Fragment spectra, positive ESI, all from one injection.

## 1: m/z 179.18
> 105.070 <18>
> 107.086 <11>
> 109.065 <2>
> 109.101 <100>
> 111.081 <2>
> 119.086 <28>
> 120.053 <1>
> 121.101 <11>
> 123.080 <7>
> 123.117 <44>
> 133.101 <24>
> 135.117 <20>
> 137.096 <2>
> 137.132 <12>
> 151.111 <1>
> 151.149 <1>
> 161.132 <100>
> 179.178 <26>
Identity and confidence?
Low-mass fragments fit 137.132 C10H17+, 135.117 C10H15+, 123.117 C9H15+, 109.101 C8H13+, 107.086 C8H11+. Formula: undetermined. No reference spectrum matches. Eluted at 397 s.

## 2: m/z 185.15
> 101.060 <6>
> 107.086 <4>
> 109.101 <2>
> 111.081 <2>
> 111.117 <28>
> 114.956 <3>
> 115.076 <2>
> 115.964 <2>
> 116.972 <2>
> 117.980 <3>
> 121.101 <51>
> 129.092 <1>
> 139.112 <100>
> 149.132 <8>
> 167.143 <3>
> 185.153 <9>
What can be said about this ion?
Formula: undetermined. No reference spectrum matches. Eluted at 397 s.

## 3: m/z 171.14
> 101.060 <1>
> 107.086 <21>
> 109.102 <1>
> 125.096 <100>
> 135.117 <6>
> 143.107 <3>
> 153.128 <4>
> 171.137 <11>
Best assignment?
Low-mass fragments fit 125.096 C8H13O+. Formula: undetermined. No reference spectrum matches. Eluted at 397 s.

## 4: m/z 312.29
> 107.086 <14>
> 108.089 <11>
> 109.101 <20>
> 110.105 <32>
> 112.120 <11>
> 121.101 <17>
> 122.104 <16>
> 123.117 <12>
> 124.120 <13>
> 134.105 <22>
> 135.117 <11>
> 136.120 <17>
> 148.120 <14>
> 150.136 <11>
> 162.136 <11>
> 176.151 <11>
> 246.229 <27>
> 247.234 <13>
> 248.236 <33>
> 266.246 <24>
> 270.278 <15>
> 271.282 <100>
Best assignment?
Low-mass fragments fit 123.117 C9H15+, 109.101 C8H13+, 107.086 C8H11+. Formula: undetermined. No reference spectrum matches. Eluted at 398 s.

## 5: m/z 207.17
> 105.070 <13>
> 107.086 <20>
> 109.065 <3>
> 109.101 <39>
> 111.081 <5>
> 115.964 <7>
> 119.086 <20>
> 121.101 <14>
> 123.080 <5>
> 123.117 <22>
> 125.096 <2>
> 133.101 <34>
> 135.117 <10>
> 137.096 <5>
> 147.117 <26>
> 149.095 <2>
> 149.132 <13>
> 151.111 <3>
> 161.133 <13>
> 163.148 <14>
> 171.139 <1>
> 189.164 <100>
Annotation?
Formula: undetermined. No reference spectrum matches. Eluted at 398 s.

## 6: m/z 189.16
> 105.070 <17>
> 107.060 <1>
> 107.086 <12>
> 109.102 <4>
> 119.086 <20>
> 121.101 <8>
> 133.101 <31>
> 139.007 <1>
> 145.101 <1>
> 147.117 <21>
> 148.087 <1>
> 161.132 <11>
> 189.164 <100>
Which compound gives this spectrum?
Low-mass fragments fit 109.102 C8H13+. Formula: undetermined. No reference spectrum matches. Eluted at 398 s.

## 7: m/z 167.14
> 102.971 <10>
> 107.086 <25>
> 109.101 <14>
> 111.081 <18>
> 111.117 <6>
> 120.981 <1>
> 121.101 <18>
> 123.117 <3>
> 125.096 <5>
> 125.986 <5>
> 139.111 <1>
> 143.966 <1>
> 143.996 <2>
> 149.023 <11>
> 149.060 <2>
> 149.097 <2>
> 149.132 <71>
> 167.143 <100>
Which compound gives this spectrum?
Low-mass fragments fit 111.117 C8H15+, 107.086 C8H11+. Formula: undetermined. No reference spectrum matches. Eluted at 398 s.

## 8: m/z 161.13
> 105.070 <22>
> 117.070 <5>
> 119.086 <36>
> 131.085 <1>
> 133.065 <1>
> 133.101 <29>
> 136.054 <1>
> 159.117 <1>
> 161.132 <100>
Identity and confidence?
Formula: undetermined. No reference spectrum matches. Eluted at 398 s.

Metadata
Listed for the study as a whole: Homo sapiens, Felis catus
Instrument: qExactive
Extract: 70% methanol swab extract
Method: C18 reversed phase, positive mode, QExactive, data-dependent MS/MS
Data set: Fermentation Festival Samples GNPS
MassIVE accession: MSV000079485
